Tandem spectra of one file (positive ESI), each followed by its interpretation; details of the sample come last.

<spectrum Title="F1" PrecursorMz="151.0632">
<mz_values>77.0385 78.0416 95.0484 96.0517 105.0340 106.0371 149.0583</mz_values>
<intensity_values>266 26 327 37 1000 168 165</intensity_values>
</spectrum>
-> Likely formula C6H6N4O ([M+H]+, ion C6H7N4O+). This scan alone may not settle the call. Estimated probability 0.84. Elutes at 6.1 min.

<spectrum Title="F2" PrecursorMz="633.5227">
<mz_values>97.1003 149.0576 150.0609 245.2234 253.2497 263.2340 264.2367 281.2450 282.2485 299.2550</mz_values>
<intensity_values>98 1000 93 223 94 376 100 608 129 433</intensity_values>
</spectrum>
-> Small ions: 97.1003 C7H13+. Elutes at 6.1 min.

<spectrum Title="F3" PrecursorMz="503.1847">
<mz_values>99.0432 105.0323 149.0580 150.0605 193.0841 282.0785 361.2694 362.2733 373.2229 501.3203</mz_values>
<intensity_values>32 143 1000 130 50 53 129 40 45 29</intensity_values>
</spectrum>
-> Candidate ion formulas, none certain: C25H31N2O7S+, score 0.09. Elutes at 6.2 min.

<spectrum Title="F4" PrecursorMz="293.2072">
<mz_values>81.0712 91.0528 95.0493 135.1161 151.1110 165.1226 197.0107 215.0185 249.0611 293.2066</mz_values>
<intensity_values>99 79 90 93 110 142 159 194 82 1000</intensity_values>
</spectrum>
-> Ion formula probably C16H30NaO3+. This scan alone may not settle the call. Elutes at 6.3 min.

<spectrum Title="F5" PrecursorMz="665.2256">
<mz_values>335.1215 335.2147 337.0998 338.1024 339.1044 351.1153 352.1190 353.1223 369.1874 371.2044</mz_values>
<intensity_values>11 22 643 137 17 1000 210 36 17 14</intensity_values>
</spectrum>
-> Candidate ion formulas, none certain: C35H37O13+, score 0.19. Elutes at 6.4 min.

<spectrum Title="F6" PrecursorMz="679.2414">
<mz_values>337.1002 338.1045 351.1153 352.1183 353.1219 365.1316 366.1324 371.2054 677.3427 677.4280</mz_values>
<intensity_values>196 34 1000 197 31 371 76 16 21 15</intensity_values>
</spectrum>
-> Candidate ion formulas, none certain: C29H43O18+, score 0.14; C36H39O13+, score 0.10. Elutes at 6.4 min.

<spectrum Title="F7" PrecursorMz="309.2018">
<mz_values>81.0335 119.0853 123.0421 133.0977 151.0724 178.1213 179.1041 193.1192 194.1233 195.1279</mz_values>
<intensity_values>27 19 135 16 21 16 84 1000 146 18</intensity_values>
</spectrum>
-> Candidate ion formulas, none certain: C13H29N2O6+, score 0.63. Top candidate: [M+H]+ of C13H28N2O6. If C13H29N2O6+: main product ions: 193.1192 C7H17N2O4+, 179.1041 C6H15N2O4+, 123.0421 C2H7N2O4+. Elutes at 6.4 min.

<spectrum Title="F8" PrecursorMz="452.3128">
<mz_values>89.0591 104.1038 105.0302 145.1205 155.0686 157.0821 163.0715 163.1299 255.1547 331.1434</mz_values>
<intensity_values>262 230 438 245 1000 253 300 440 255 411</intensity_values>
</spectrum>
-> Ion formula probably C22H47NO6P+. The call may need more than this one scan. Elutes at 6.7 min.

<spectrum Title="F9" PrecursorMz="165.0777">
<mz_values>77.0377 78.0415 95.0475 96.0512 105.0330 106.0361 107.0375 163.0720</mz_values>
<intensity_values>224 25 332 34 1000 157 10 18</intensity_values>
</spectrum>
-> Candidate ion formulas, none certain: C7H9N4O+, score 0.84. Elutes at 6.8 min.

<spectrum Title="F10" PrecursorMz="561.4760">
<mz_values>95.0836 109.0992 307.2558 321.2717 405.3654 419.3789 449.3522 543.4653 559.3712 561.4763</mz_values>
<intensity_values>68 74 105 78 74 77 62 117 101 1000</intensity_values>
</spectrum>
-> Losses from the precursor: H2O to 543.4653. Elutes at 6.8 min.

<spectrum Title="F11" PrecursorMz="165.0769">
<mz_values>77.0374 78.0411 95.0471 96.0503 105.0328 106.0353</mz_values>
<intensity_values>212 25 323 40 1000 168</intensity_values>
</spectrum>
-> Candidate ion formulas, none certain: C7H9N4O+, score 0.84. Elutes at 6.9 min.

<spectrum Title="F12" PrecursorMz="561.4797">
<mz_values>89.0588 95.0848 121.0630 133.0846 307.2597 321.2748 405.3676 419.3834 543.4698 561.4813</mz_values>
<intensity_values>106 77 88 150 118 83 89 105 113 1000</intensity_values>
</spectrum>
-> Losses from the precursor: H2O to 543.4698. Small ions: 89.0588 C4H9O2+. Often a marker: 89.0588 (polyethylene glycol unit); isomers are possible. Elutes at 6.9 min.

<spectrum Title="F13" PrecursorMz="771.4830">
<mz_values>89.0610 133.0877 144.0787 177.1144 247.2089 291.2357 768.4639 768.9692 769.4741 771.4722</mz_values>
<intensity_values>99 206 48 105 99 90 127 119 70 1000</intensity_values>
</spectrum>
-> Small ions: 89.0610 C4H9O2+. Often a marker: 89.0610 (polyethylene glycol unit); isomers are possible. Elutes at 7.0 min.

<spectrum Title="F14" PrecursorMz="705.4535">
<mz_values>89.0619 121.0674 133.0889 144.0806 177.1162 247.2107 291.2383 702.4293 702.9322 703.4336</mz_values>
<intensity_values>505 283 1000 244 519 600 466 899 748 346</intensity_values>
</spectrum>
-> Small ions: 89.0619 C4H9O2+. Often a marker: 89.0619 (polyethylene glycol unit); isomers are possible. Elutes at 7.0 min.

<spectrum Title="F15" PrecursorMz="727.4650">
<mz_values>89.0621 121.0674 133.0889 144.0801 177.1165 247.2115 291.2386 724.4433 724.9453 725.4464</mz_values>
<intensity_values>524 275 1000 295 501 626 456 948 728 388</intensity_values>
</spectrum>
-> Ion formula probably C37H68NaO12+. This ion alone may not settle the call. Elutes at 7.0 min.

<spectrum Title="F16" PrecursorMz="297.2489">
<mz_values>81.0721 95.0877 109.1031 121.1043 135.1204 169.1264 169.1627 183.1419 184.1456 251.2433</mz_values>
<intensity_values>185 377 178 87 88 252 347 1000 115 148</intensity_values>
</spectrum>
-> Losses from the precursor: CH2O2 to 251.2433. Small ions: 95.0877 C7H11+. Elutes at 7.1 min.

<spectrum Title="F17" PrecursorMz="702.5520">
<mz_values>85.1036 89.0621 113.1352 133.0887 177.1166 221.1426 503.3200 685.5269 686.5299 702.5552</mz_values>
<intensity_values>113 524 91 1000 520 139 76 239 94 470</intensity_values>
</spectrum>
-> Losses from the precursor: NH3 to 685.5269. Elutes at 7.2 min.

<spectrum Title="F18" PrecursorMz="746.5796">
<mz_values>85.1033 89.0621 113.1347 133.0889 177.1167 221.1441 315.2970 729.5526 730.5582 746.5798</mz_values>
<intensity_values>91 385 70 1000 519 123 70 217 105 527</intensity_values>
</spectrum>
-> Losses from the precursor: NH3 to 729.5526. Small ions: 113.1347 C8H17+, 85.1033 C6H13+. Elutes at 7.2 min.

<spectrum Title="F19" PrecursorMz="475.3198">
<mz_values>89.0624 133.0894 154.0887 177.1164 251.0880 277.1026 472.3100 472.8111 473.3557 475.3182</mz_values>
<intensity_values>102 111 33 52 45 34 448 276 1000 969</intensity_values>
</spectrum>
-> Ion formula probably C27H43N2O5+. The call may need more than this one scan. Much of the strong signal is not assigned to this ion. Elutes at 7.3 min.

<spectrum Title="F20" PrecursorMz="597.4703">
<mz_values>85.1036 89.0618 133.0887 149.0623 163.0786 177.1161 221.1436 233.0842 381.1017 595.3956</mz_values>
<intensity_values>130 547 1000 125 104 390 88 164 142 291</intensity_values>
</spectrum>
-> Small ions: 89.0618 C4H9O2+. Often a marker: 89.0618 (polyethylene glycol unit); isomers are possible. Elutes at 7.3 min.

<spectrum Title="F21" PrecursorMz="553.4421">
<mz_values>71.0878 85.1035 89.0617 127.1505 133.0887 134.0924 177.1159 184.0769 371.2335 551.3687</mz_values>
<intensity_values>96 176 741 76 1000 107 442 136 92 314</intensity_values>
<ion>"" "" "" "" "" "" "" "C12H10NO+" "" ""</ion>
</spectrum>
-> Ion formula probably C28H61N2O8+. This ion alone may not settle the call. Estimated probability 0.87. Elutes at 7.3 min.

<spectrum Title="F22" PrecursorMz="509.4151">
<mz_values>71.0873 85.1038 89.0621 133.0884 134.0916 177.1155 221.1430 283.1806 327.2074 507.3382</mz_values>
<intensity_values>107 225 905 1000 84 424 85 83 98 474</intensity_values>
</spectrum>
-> Small ions: 71.0873 C5H11+. Elutes at 7.3 min.

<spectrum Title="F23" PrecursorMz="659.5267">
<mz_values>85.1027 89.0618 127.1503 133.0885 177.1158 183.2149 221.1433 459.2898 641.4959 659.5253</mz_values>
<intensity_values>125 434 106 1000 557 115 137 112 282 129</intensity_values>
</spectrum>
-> Ion formula probably C39H72NaO6+. The call may need more than this one scan. Much of the strong signal is not assigned to this ion. Elutes at 7.4 min.

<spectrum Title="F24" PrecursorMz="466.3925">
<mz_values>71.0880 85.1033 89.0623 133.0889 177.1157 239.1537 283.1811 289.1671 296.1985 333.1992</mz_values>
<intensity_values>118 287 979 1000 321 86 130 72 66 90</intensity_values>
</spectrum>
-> Small ions: 85.1033 C6H13+. Elutes at 7.4 min.

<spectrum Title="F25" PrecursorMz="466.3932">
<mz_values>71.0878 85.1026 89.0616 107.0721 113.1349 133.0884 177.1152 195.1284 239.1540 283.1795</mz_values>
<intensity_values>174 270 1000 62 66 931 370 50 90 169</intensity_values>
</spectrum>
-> Small ions: 89.0616 C4H9O2+, 85.1026 C6H13+. Often a marker: 89.0616 (polyethylene glycol unit); isomers are possible. Elutes at 7.4 min.

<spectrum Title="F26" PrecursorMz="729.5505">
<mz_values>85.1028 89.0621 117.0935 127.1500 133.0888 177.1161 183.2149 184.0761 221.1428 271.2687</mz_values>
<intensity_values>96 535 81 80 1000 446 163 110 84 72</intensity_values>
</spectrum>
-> Small ions: 127.1500 C9H19+, 85.1028 C6H13+. Elutes at 7.4 min.

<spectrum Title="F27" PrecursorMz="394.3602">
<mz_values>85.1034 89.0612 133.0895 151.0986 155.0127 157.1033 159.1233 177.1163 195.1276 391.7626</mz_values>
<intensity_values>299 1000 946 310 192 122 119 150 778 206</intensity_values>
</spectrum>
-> Small ions: 89.0612 C4H9O2+, 85.1034 C6H13+. Often a marker: 89.0612 (polyethylene glycol unit); isomers are possible. Elutes at 7.5 min.

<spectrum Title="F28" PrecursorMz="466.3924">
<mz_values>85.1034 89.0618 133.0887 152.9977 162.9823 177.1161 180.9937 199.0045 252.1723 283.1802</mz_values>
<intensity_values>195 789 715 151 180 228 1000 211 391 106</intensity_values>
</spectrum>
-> Small ions: 89.0618 C4H9O2+, 85.1034 C6H13+. Often a marker: 89.0618 (polyethylene glycol unit); isomers are possible. Elutes at 7.5 min.

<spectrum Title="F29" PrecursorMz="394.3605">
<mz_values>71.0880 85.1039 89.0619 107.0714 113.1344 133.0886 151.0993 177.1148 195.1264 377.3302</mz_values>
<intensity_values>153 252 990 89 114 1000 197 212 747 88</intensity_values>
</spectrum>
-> Small ions: 113.1344 C8H17+, 89.0619 C4H9O2+. Often a marker: 89.0619 (polyethylene glycol unit); isomers are possible. Elutes at 7.6 min.

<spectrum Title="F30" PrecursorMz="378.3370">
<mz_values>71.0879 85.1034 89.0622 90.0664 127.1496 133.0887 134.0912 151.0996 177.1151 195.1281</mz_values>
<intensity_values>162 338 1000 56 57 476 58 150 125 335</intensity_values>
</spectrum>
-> Small ions: 127.1496 C9H19+, 85.1034 C6H13+. Elutes at 7.6 min.

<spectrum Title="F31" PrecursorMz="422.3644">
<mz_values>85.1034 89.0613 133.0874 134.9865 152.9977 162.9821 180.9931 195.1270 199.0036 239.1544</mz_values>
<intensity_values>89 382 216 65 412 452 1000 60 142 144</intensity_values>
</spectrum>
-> Small ions: 89.0613 C4H9O2+, 85.1034 C6H13+. Often a marker: 89.0613 (polyethylene glycol unit); isomers are possible. Elutes at 7.6 min.

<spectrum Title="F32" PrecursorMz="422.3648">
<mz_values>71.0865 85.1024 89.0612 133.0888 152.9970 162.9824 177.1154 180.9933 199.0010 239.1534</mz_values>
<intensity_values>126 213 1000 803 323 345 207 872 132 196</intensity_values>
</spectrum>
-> Small ions: 89.0612 C4H9O2+, 85.1024 C6H13+, 71.0865 C5H11+. Often a marker: 89.0612 (polyethylene glycol unit); isomers are possible. Elutes at 7.7 min.

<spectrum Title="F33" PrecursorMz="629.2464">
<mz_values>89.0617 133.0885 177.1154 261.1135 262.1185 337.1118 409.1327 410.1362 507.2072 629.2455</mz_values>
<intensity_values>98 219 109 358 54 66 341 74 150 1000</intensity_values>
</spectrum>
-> Small ions: 89.0617 C4H9O2+. Often a marker: 89.0617 (polyethylene glycol unit); isomers are possible. Elutes at 7.8 min.

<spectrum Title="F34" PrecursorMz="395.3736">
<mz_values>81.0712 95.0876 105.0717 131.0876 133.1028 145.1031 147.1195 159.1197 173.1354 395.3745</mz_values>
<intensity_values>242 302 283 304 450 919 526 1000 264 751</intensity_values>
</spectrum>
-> Small ions: 95.0876 C7H11+, 81.0712 C6H9+. Elutes at 7.8 min.

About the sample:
Organism: Homo sapiens
MS platform: maXis
Preparation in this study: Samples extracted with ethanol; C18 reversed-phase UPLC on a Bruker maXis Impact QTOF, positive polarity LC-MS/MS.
Material: oral cavity swab
Clinical group: healthy late preterm infant
Method: C18 RP-UPLC maXis Impact positive mode
Accession: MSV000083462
